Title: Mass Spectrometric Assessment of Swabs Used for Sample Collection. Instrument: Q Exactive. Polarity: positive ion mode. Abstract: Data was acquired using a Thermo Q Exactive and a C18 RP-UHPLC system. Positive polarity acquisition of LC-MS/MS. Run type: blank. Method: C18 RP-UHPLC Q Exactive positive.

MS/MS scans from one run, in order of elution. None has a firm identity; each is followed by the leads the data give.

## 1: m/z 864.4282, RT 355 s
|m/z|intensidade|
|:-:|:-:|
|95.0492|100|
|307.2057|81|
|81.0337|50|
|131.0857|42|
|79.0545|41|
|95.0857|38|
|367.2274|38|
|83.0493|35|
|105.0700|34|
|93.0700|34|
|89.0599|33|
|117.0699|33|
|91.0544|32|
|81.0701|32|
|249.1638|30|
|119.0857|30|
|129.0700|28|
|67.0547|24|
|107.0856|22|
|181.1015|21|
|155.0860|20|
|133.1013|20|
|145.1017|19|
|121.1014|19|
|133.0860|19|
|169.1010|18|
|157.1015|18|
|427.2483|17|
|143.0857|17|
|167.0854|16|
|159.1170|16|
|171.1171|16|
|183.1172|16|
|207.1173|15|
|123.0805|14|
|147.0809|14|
Small ions: 171.1171 C13H15+, 169.1010 C13H13+, 159.1170 C12H15+, 157.1015 C12H13+, 155.0860 C12H11+, 145.1017 C11H13+, 143.0857 C11H11+, 129.0700 C10H9+, 123.0805 C8H11O+, 121.1014 C9H13+, 119.0857 C9H11+, 117.0699 C9H9+, 107.0856 C8H11+, 105.0700 C8H9+, 95.0857 C7H11+, 95.0492 C6H7O+, 93.0700 C7H9+, 91.0544 C7H7+, 89.0599 C4H9O2+, 83.0493 C5H7O+, 81.0701 C6H9+, 81.0337 C5H5O+, 79.0545 C6H7+, 67.0547 C5H7+. Possible markers: 91.0544 (benzyl or tropylium), 89.0599 (polyethylene glycol unit).

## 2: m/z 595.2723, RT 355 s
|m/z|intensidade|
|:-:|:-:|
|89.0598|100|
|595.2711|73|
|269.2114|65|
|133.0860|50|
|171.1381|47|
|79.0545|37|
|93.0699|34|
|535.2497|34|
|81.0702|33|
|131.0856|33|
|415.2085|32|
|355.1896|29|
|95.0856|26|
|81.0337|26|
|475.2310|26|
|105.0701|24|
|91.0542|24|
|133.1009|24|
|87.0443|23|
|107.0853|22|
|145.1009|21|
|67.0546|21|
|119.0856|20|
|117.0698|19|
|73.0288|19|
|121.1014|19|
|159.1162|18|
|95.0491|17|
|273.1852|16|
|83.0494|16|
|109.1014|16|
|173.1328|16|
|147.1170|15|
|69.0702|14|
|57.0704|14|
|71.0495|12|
Neutral losses: C6H12O6 to 415.2085. Small ions: 173.1328 C13H17+, 171.1381 C10H19O2+, 147.1170 C11H15+, 145.1009 C11H13+, 121.1014 C9H13+, 119.0856 C9H11+, 117.0698 C9H9+, 109.1014 C8H13+, 107.0853 C8H11+, 105.0701 C8H9+, 95.0856 C7H11+, 95.0491 C6H7O+, 93.0699 C7H9+, 91.0542 C7H7+, 89.0598 C4H9O2+, 87.0443 C4H7O2+, 83.0494 C5H7O+, 81.0702 C6H9+, 81.0337 C5H5O+, 79.0545 C6H7+, 73.0288 C3H5O2+, 71.0495 C4H7O+, 69.0702 C5H9+, 67.0546 C5H7+. Possible markers: 91.0542 (benzyl or tropylium), 89.0598 (polyethylene glycol unit).

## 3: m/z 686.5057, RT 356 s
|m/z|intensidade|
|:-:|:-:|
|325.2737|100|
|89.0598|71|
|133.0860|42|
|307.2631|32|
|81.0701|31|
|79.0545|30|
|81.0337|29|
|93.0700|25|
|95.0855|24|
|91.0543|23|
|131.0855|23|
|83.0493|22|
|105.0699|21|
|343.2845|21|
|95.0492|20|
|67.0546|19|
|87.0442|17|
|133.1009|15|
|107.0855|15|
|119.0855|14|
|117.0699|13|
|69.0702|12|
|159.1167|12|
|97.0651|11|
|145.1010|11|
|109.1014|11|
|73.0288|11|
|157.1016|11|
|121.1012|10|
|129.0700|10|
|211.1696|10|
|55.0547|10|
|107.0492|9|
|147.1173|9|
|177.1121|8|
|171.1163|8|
C34H72NO12+; most likely C34H68O12 as [M+NH4]+. No structure assigned. This scan alone may not settle the call. Estimated probability 0.73.
Peak formulas, by exact mass: m/z 55.0547 C4H7+; m/z 67.0546 C5H7+; m/z 69.0702 C5H9+; m/z 73.0288 C3H5O2+; m/z 79.0545 C6H7+; m/z 81.0337 C5H5O+; m/z 81.0701 C6H9+; m/z 83.0493 C5H7O+; m/z 87.0442 C4H7O2+; m/z 89.0598 C4H9O2+; m/z 91.0543 C7H7+; m/z 93.0700 C7H9+; m/z 95.0492 C6H7O+; m/z 95.0855 C7H11+; m/z 97.0651 C6H9O+; m/z 105.0699 C8H9+; m/z 107.0492 C7H7O+; m/z 107.0855 C8H11+; m/z 109.1014 C8H13+; m/z 117.0699 C9H9+; m/z 119.0855 C9H11+; m/z 121.1012 C9H13+; m/z 129.0700 C10H9+; m/z 145.1010 C11H13+; m/z 147.1173 C11H15+; m/z 157.1016 C12H13+; m/z 159.1167 C12H15+; m/z 171.1163 C13H15+; m/z 211.1696 C13H23O2+; m/z 307.2631 C20H35O2+; m/z 325.2737 C20H37O3+; m/z 343.2845 C20H39O4+
Candidates for C34H68O12 [M+NH4]+, with the chance of each: 19% CCCCCCCCCC(=O)OCCOCCOCCOCCOCCOCCOCCOCCOCCOCCOCCCC; 3% CCCCCCCCCCCCCC(=O)OCCOCCOCCOCCOCCOCCOCCOCCOCCOCCO; 78% not listed

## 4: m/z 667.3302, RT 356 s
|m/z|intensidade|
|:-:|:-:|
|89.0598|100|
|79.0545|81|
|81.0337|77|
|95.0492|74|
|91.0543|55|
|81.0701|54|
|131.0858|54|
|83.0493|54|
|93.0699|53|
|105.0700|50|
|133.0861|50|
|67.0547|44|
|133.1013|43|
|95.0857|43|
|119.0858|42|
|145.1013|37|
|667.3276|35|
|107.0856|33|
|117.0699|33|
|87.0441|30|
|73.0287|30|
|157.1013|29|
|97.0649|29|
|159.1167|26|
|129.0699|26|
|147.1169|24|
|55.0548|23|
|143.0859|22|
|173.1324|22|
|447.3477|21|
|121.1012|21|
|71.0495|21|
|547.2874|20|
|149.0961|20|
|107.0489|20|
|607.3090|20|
Best ion formula, uncertain: C32H52NaO13+. Another ion of the same compound would help confirm this. Estimated probability 0.55.
Peak formulas, by exact mass: m/z 55.0548 C4H7+; m/z 67.0547 C5H7+; m/z 71.0495 C4H7O+; m/z 73.0287 C3H5O2+; m/z 79.0545 C6H7+; m/z 81.0337 C5H5O+; m/z 81.0701 C6H9+; m/z 83.0493 C5H7O+; m/z 87.0441 C4H7O2+; m/z 89.0598 C4H9O2+; m/z 91.0543 C7H7+; m/z 93.0699 C7H9+; m/z 95.0492 C6H7O+; m/z 95.0857 C7H11+; m/z 97.0649 C6H9O+; m/z 105.0700 C8H9+; m/z 107.0489 C7H7O+; m/z 107.0856 C8H11+; m/z 117.0699 C9H9+; m/z 119.0858 C9H11+; m/z 121.1012 C9H13+; m/z 129.0699 C10H9+; m/z 143.0859 C11H11+; m/z 145.1013 C11H13+; m/z 147.1169 C11H15+; m/z 149.0961 C10H13O+; m/z 157.1013 C12H13+; m/z 159.1167 C12H15+; m/z 173.1324 C13H17+; m/z 447.3477 C28H47O4+; m/z 547.2874 C28H44NaO9+; m/z 607.3090 C30H48NaO11+ loss of C2H4O2; m/z 667.3276 precursor

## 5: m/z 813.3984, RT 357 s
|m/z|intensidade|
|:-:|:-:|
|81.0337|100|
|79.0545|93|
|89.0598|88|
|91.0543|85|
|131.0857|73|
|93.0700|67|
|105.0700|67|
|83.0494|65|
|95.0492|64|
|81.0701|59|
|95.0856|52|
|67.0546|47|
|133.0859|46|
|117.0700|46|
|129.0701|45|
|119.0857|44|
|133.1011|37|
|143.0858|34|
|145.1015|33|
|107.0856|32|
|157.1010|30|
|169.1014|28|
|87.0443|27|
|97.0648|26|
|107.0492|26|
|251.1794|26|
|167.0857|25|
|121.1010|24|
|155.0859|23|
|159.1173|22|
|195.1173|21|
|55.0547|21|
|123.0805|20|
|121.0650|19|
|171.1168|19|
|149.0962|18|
Small ions: 171.1168 C13H15+, 169.1014 C13H13+, 159.1173 C12H15+, 157.1010 C12H13+, 155.0859 C12H11+, 149.0962 C10H13O+, 145.1015 C11H13+, 143.0858 C11H11+, 129.0701 C10H9+, 123.0805 C8H11O+, 121.1010 C9H13+, 121.0650 C8H9O+, 119.0857 C9H11+, 117.0700 C9H9+, 107.0856 C8H11+, 107.0492 C7H7O+, 105.0700 C8H9+, 97.0648 C6H9O+, 95.0856 C7H11+, 95.0492 C6H7O+, 93.0700 C7H9+, 91.0543 C7H7+, 89.0598 C4H9O2+, 87.0443 C4H7O2+, 83.0494 C5H7O+, 81.0701 C6H9+, 81.0337 C5H5O+, 79.0545 C6H7+, 67.0546 C5H7+, 55.0547 C4H7+. Possible markers: 91.0543 (benzyl or tropylium), 89.0598 (polyethylene glycol unit).

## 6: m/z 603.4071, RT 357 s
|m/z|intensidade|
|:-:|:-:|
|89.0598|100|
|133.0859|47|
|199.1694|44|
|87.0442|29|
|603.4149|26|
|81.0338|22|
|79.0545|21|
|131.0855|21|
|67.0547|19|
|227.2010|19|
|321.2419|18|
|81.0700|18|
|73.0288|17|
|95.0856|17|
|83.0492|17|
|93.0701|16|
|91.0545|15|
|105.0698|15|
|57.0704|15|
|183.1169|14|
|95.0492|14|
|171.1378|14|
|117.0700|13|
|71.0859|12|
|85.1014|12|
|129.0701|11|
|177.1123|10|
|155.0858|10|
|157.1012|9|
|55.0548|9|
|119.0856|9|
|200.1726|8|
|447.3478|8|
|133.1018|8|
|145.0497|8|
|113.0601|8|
Best ion formula, uncertain: C27H59N2O12+. Another ion of the same compound would help confirm this. Estimated probability 0.71.
Peak formulas, by exact mass: m/z 55.0548 C4H7+; m/z 57.0704 C4H9+; m/z 67.0547 C5H7+; m/z 71.0859 C5H11+; m/z 73.0288 C3H5O2+; m/z 79.0545 C6H7+; m/z 81.0338 C5H5O+; m/z 81.0700 C6H9+; m/z 83.0492 C5H7O+; m/z 85.1014 C6H13+; m/z 87.0442 C4H7O2+; m/z 89.0598 C4H9O2+; m/z 91.0545 C7H7+; m/z 93.0701 C7H9+; m/z 95.0492 C6H7O+; m/z 95.0856 C7H11+; m/z 105.0698 C8H9+; m/z 113.0601 C6H9O2+; m/z 117.0700 C9H9+; m/z 119.0856 C9H11+; m/z 129.0701 C10H9+; m/z 145.0497 C6H9O4+; m/z 155.0858 C12H11+; m/z 157.1012 C12H13+; m/z 171.1378 C10H19O2+; m/z 183.1169 C14H15+; m/z 199.1694 C12H23O2+; m/z 227.2010 C14H27O2+; m/z 321.2419 C20H33O3+

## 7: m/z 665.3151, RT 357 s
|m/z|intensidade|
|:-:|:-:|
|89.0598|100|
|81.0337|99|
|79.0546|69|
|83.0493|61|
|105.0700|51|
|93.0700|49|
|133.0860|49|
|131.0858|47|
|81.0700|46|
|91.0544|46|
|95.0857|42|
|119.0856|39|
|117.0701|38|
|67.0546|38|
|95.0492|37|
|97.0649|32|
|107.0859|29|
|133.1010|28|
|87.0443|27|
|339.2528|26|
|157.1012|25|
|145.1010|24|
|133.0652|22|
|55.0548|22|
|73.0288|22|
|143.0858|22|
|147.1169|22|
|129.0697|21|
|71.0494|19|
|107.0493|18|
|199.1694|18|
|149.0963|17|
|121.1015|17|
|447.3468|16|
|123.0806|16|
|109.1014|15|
C32H50NaO13+; most likely C32H50O13 as [M+Na]+. No structure assigned. Another ion of the same compound would help confirm this. Estimated probability 0.85.
Peak formulas, by exact mass: m/z 55.0548 C4H7+; m/z 67.0546 C5H7+; m/z 71.0494 C4H7O+; m/z 73.0288 C3H5O2+; m/z 79.0546 C6H7+; m/z 81.0337 C5H5O+; m/z 81.0700 C6H9+; m/z 83.0493 C5H7O+; m/z 87.0443 C4H7O2+; m/z 89.0598 C4H9O2+; m/z 91.0544 C7H7+; m/z 93.0700 C7H9+; m/z 95.0492 C6H7O+; m/z 95.0857 C7H11+; m/z 97.0649 C6H9O+; m/z 105.0700 C8H9+; m/z 107.0493 C7H7O+; m/z 107.0859 C8H11+; m/z 109.1014 C8H13+; m/z 117.0701 C9H9+; m/z 119.0856 C9H11+; m/z 121.1015 C9H13+; m/z 123.0806 C8H11O+; m/z 129.0697 C10H9+; m/z 133.0652 C9H9O+; m/z 143.0858 C11H11+; m/z 145.1010 C11H13+; m/z 147.1169 C11H15+; m/z 149.0963 C10H13O+; m/z 157.1012 C12H13+; m/z 199.1694 C12H23O2+; m/z 339.2528 C20H35O4+; m/z 447.3468 C28H47O4+

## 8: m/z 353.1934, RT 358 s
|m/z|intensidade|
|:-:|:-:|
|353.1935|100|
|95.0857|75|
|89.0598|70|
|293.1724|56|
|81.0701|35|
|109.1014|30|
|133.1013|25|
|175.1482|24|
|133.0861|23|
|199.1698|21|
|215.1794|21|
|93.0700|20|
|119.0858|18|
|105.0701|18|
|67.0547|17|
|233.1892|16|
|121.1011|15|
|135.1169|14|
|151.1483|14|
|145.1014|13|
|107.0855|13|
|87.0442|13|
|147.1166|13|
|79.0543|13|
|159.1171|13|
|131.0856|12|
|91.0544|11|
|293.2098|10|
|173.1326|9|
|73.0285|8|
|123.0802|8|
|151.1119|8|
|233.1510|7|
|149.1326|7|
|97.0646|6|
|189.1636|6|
C17H30NaO6+; most likely C17H30O6 as [M+Na]+. No structure assigned. This scan alone may not settle the call. Estimated probability 0.92.
Peak formulas, by exact mass: m/z 67.0547 C5H7+; m/z 73.0285 C3H5O2+; m/z 79.0543 C6H7+; m/z 81.0701 C6H9+; m/z 87.0442 C4H7O2+; m/z 89.0598 C4H9O2+; m/z 91.0544 C7H7+; m/z 93.0700 C7H9+; m/z 95.0857 C7H11+; m/z 97.0646 C6H9O+; m/z 105.0701 C8H9+; m/z 107.0855 C8H11+; m/z 109.1014 C8H13+; m/z 119.0858 C9H11+; m/z 121.1011 C9H13+; m/z 123.0802 C8H11O+; m/z 135.1169 C10H15+; m/z 145.1014 C11H13+; m/z 147.1166 C11H15+; m/z 149.1326 C11H17+; m/z 151.1119 C10H15O+; m/z 151.1483 C11H19+; m/z 159.1171 C12H15+; m/z 173.1326 C13H17+; m/z 175.1482 C13H19+; m/z 189.1636 C14H21+; m/z 199.1698 C12H23O2+; m/z 215.1794 C16H23+; m/z 233.1510 C13H22NaO2+; m/z 293.1724 C15H26NaO4+ loss of C2H4O2; m/z 353.1935 precursor

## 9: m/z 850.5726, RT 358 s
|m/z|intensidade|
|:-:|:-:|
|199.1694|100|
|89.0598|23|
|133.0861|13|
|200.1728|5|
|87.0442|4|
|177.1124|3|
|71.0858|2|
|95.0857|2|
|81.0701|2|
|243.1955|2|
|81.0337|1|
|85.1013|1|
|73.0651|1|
Tentatively CCCCCCCCCC(=O)OCCOCCOCCOCCOCCOCCOCCOCCOCCOCCOCCOCCOCCOCCOCCO (C40H80O17, [M+NH4]+). Estimated probability 0.68.
Peak formulas, by exact mass: m/z 89.0598 C4H9O2+; m/z 199.1694 C12H23O2+
Candidates for C40H80O17 [M+NH4]+, with the chance of each: 68% CCCCCCCCCC(=O)OCCOCCOCCOCCOCCOCCOCCOCCOCCOCCOCCOCCOCCOCCOCCO; 32% not listed

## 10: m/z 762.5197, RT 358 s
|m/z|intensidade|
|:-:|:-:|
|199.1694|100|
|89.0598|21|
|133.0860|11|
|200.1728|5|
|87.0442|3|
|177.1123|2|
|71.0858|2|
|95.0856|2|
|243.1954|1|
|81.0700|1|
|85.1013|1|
[M+NH4]+ of C36H72O15, probably CCCCCCCCCC(=O)OCCOCCOCCOCCOCCOCCOCCOCCOCCOCCOCCOCCOCCO. Class: Fatty Acyls. Estimated probability 0.72.
Peak formulas, by exact mass: m/z 89.0598 C4H9O2+ (piece *CCOCCO); m/z 199.1694 C12H23O2+ (piece *CCOC(=O)CCCCCCCCC)
Candidates for C36H72O15 [M+NH4]+, with the chance of each: 72% CCCCCCCCCC(=O)OCCOCCOCCOCCOCCOCCOCCOCCOCCOCCOCCOCCOCCO; 28% not listed

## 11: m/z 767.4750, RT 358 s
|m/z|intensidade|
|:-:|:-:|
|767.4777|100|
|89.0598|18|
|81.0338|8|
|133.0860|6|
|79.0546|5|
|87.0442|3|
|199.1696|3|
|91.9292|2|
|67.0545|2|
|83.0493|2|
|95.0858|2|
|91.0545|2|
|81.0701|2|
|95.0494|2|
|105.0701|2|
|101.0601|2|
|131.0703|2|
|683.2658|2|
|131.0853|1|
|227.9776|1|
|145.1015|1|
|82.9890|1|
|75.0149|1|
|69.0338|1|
Best ion formula, uncertain: C36H72NaO15+. Another ion of the same compound would help confirm this. Estimated probability 0.58.
Peak formulas, by exact mass: m/z 67.0545 C5H7+; m/z 69.0338 C4H5O+; m/z 79.0546 C6H7+; m/z 81.0338 C5H5O+; m/z 81.0701 C6H9+; m/z 83.0493 C5H7O+; m/z 87.0442 C4H7O2+; m/z 89.0598 C4H9O2+; m/z 91.0545 C7H7+; m/z 95.0494 C6H7O+; m/z 95.0858 C7H11+; m/z 101.0601 C5H9O2+; m/z 105.0701 C8H9+; m/z 131.0703 C6H11O3+; m/z 145.1015 C11H13+; m/z 199.1696 C12H23O2+; m/z 767.4777 precursor

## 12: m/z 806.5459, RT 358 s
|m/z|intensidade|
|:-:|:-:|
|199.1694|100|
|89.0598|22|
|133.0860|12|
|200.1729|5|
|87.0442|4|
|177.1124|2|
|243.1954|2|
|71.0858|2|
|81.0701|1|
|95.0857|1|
[M+NH4]+ of C38H76O16, probably CCCCCCCCCC(=O)OCCOCCOCCOCCOCCOCCOCCOCCOCCOCCOCCOCCOCCOCCO. Estimated probability 0.73.
Peak formulas, by exact mass: m/z 89.0598 C4H9O2+ (piece *CCOCCO); m/z 199.1694 C12H23O2+ (piece *CCOC(=O)CCCCCCCCC)
Candidates for C38H76O16 [M+NH4]+, with the chance of each: 73% CCCCCCCCCC(=O)OCCOCCOCCOCCOCCOCCOCCOCCOCCOCCOCCOCCOCCOCCO; 27% not listed

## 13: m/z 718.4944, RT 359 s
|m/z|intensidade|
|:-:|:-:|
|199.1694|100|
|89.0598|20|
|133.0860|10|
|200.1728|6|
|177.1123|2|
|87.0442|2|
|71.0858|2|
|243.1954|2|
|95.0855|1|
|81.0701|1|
Tentatively CCCCCCCCCC(=O)OCCOCCOCCOCCOCCOCCOCCOCCOCCOCCOCCOCCO (C34H68O14, [M+NH4]+). Class: Fatty Acyls. Estimated probability 0.62.
Peak formulas, by exact mass: m/z 89.0598 C4H9O2+; m/z 199.1694 C12H23O2+
Candidates for C34H68O14 [M+NH4]+, with the chance of each: 62% CCCCCCCCCC(=O)OCCOCCOCCOCCOCCOCCOCCOCCOCCOCCOCCOCCO; 38% not listed

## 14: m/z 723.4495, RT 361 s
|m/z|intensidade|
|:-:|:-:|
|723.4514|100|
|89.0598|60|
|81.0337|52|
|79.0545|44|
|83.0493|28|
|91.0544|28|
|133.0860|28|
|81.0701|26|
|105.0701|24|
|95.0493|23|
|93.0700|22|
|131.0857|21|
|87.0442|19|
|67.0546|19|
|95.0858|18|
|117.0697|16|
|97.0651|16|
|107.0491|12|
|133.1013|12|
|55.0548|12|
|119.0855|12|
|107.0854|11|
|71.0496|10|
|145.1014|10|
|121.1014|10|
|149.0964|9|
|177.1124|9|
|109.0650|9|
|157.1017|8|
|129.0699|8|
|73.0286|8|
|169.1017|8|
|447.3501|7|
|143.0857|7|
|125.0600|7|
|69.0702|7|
Tentatively CCCCCCCCCC(=O)OCCOCCOCCOCCOCCOCCOCCOCCOCCOCCOCCOCCO (C34H68O14, [M+Na]+). Another ion of the same compound would help confirm this. Estimated probability 0.70.
Peak formulas, by exact mass: m/z 55.0548 C4H7+; m/z 67.0546 C5H7+; m/z 69.0702 C5H9+; m/z 71.0496 C4H7O+; m/z 73.0286 C3H5O2+; m/z 79.0545 C6H7+; m/z 81.0337 C5H5O+; m/z 81.0701 C6H9+; m/z 83.0493 C5H7O+; m/z 87.0442 C4H7O2+; m/z 89.0598 C4H9O2+; m/z 91.0544 C7H7+; m/z 93.0700 C7H9+; m/z 95.0493 C6H7O+; m/z 95.0858 C7H11+; m/z 97.0651 C6H9O+; m/z 105.0701 C8H9+; m/z 107.0491 C7H7O+; m/z 107.0854 C8H11+; m/z 109.0650 C7H9O+; m/z 117.0697 C9H9+; m/z 119.0855 C9H11+; m/z 121.1014 C9H13+; m/z 125.0600 C7H9O2+; m/z 129.0699 C10H9+; m/z 143.0857 C11H11+; m/z 145.1014 C11H13+; m/z 149.0964 C10H13O+; m/z 157.1017 C12H13+; m/z 169.1017 C13H13+; m/z 723.4514 precursor

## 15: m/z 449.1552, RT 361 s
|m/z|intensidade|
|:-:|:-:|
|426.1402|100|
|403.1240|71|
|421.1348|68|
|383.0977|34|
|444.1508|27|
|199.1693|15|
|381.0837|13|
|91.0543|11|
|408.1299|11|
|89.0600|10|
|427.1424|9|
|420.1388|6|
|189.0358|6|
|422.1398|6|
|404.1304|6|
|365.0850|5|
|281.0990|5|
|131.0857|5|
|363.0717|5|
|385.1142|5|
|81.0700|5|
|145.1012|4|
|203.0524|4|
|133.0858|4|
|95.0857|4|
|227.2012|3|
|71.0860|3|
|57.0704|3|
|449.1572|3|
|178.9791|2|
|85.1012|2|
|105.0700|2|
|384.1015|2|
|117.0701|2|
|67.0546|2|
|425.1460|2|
Small ions: 91.0543 C7H7+, 89.0600 C4H9O2+.

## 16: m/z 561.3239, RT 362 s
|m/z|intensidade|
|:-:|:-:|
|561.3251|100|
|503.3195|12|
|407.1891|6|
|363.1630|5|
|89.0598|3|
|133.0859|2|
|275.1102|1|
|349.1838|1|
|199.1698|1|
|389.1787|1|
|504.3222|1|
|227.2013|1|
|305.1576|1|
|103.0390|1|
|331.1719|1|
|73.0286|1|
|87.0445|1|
[M+Na]+ of C26H50O11, probably CCCCCCCCCC(=O)OCCOCCOCCOCCOCCOCCOCCOCC(=O)O. Estimated probability 0.74.
Peak formulas, by exact mass: m/z 73.0286 C3H5O2+; m/z 87.0445 C4H7O2+; m/z 89.0598 C4H9O2+; m/z 103.0390 C4H7O3+ (piece *CCOCC(=O)O); m/z 199.1698 C12H23O2+ (piece *CCOC(=O)CCCCCCCCC); m/z 227.2013 C14H27O2+; m/z 275.1102 C10H20NaO7+; m/z 305.1576 C12H26NaO7+; m/z 349.1838 C14H30NaO8+; m/z 363.1630 C14H28NaO9+; m/z 389.1787 C16H30NaO9+; m/z 407.1891 C16H32NaO10+; m/z 503.3195 C24H48NaO9+ loss of C2H2O2; m/z 561.3251 precursor
Candidates for C26H50O11 [M+Na]+, with the chance of each: 74% CCCCCCCCCC(=O)OCCOCCOCCOCCOCCOCCOCCOCC(=O)O; 26% not listed
